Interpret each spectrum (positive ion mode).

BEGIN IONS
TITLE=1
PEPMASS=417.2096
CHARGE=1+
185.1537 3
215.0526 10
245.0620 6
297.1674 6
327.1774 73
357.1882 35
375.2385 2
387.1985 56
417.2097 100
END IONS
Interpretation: Neutral losses: CH2O to 387.1985, C2H4O2 to 357.1882. Candidate ion formulas, none certain: C18H34NaO9+ (72% of fragment height); C24H33O4S+ (67% of fragment height). The first would be C18H34O9 as [M+Na]+. If C18H34NaO9+: assigned ions: 387.1985 C17H32NaO8+, 357.1882 C16H30NaO7+, 327.1774 C15H28NaO6+, 297.1674 C14H26NaO5+, 245.0620 C8H14NaO7+, 215.0526 C7H12NaO6+, 185.1537 C11H21O2+. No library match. RT = 585 s

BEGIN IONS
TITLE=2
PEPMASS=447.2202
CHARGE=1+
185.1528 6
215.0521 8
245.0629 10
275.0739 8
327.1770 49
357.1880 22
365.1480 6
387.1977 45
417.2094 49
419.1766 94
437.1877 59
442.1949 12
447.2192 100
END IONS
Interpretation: Neutral losses: CH2O to 417.2094, C2H4O2 to 387.1977. No confident formula. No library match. RT = 585 s

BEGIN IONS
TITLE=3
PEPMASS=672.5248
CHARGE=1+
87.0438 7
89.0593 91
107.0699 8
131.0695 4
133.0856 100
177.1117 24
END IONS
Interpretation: Likely formula C34H70O11 ([M+NH4]+, ion C34H74NO11+). Likely class: Organooxygen compounds. RT = 635 s.
Ranked candidates for C34H70O11 [M+NH4]+: CCCCCCCCCCCCCCOCCOCCOCCOCCOCCOCCOCCOCCOCCOCCO: 0.28; CCCCCCCCCCCCC(C)OCCOCCOCCOCCOCCOCCOCCOCCOCCOCCO (in silico): 0.05; none of these: 0.67
Peak formulas, by exact mass: 177.1117 C8H17O4+; 133.0856 C6H13O3+; 107.0699 C4H11O3+; 89.0593 C4H9O2+; 87.0438 C4H7O2+

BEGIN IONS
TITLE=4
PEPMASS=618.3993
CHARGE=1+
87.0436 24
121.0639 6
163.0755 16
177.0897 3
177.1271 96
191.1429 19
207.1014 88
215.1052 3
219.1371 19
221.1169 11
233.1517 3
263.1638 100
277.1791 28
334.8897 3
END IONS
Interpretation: Likely formula C35H52O8 ([M+NH4]+, ion C35H56NO8+). Likely class: Benzene and substituted derivatives. RT = 654 s.
Ranked candidates for C35H52O8 [M+NH4]+: COc1c(C)cc(CCC(=O)OCCOCCOCCOC(=O)CCc2cc(C)c(O)c(C(C)(C)C)c2)cc1C(C)(C)C: 0.06; CCC(C)(C)c1cc(CCC(=O)OCCOCCOCCOC(=O)CCc2cc(C)c(O)c(C(C)(C)C)c2)cc(C)c1O (in silico): 0.05; Cc1cc(CCC(=O)OCCOCCOCCOC(=O)CCc2cc(C(C)(C)C)c(O)c(C)c2C)cc(C(C)(C)C)c1O (in silico): 0.03; none of these: 0.86
Peak formulas, by exact mass: 277.1791 C17H25O3+; 263.1638 C16H23O3+; 221.1169 C13H17O3+; 219.1371 C14H19O2+; 207.1014 C12H15O3+; 191.1429 C13H19O+; 177.1271 C12H17O+; 163.0755 C10H11O2+; 121.0639 C8H9O+; 87.0436 C4H7O2+

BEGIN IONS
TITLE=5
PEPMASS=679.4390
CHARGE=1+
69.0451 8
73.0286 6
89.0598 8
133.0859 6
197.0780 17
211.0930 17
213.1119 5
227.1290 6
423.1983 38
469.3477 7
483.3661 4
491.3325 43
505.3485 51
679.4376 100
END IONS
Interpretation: Ion formula probably C36H64NaO10+. RT = 659 s.
Peak formulas, by exact mass: 679.4376 C36H64NaO10+ precursor; 505.3485 C28H50NaO6+; 491.3325 C27H48NaO6+; 483.3661 C28H51O6+; 469.3477 C25H50NaO6+; 423.1983 C20H32NaO8+; 213.1119 C11H17O4+; 211.0930 C9H16NaO4+; 197.0780 C8H14NaO4+; 73.0286 C3H5O2+

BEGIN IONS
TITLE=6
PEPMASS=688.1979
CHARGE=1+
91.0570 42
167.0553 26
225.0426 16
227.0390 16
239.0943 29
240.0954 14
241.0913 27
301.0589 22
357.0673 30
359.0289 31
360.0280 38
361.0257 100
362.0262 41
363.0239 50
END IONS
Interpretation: No confident formula. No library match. RT = 732 s

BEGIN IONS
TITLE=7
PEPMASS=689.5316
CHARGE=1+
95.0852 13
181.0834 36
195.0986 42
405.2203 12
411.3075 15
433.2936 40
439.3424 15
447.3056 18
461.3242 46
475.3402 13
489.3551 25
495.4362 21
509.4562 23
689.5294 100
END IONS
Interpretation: No confident formula. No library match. RT = 772 s

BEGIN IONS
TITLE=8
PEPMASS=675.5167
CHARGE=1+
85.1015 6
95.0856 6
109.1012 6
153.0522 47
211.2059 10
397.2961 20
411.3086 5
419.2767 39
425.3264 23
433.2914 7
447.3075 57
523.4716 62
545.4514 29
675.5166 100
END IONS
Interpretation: Likely formula C39H72O7 ([M+Na]+, ion C39H72NaO7+). Likely class: Glycerolipids. RT = 780 s.
Peak formulas, by exact mass: 675.5166 C39H72NaO7+ precursor; 545.4514 C33H62NaO4+; 523.4716 C33H63O4+; 447.3075 C25H44NaO5+; 433.2914 C24H42NaO5+; 425.3264 C25H45O5+; 419.2767 C23H40NaO5+; 411.3086 C24H43O5+; 211.2059 C14H27O+; 153.0522 C6H10NaO3+; 109.1012 C8H13+; 95.0856 C7H11+; 85.1015 C6H13+

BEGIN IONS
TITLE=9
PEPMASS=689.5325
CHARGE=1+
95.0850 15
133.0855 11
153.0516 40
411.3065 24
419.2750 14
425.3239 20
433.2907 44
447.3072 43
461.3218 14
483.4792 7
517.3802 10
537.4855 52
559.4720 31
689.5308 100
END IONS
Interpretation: Ion formula probably C40H74NaO7+. RT = 831 s.
Peak formulas, by exact mass: 689.5308 C40H74NaO7+ precursor; 559.4720 C36H63O4+; 461.3218 C26H46NaO5+; 447.3072 C25H44NaO5+; 433.2907 C24H42NaO5+; 425.3239 C23H46NaO5+; 419.2750 C23H40NaO5+; 411.3065 C22H44NaO5+; 153.0516 C6H10NaO3+; 95.0850 C7H11+

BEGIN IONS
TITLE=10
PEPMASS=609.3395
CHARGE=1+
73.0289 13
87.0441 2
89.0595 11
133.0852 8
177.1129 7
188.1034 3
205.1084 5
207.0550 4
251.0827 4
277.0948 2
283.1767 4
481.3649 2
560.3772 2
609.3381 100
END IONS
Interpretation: No confident formula. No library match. RT = 835 s

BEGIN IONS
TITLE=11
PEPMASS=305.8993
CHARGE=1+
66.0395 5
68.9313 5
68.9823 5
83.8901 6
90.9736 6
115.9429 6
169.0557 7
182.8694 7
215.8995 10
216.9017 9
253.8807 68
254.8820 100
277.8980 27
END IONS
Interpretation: Likely inorganic or metal-containing ion. RT = 855 s

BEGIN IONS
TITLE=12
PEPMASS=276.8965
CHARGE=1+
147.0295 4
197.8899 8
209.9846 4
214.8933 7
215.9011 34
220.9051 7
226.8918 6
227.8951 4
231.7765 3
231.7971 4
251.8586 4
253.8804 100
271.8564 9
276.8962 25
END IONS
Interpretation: Likely inorganic or metal-containing ion. RT = 859 s

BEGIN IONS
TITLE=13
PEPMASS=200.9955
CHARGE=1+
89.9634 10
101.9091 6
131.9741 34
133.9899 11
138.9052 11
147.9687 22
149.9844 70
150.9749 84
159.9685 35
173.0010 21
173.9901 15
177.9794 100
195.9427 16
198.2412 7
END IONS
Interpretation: Likely inorganic or metal-containing ion. RT = 860 s

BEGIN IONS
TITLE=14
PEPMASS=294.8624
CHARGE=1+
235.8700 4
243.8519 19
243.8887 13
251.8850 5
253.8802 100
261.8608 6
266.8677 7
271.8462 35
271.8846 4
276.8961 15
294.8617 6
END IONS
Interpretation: Likely inorganic or metal-containing ion. RT = 861 s

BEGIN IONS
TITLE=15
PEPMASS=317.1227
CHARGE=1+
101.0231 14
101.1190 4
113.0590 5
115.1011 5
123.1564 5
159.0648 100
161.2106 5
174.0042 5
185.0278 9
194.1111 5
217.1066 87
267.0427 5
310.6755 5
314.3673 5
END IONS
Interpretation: Possibly a dimer of the ion at 159.0648. Candidate ion formulas, none certain: C14H21O8+ (42% of fragment height). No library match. RT = 901 s

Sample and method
Instrument: LTQ Orbitrap Elite
Study design: Coastal water and aerosol samples were collected near a sewage-polluted river mouth and at a reference site to test whether coastal water pollution transfers to air in sea spray aerosol. Non-targeted LC-MS/MS was used to find chemical links between polluted water and aerosol.
This injection: run type: blank
Dataset: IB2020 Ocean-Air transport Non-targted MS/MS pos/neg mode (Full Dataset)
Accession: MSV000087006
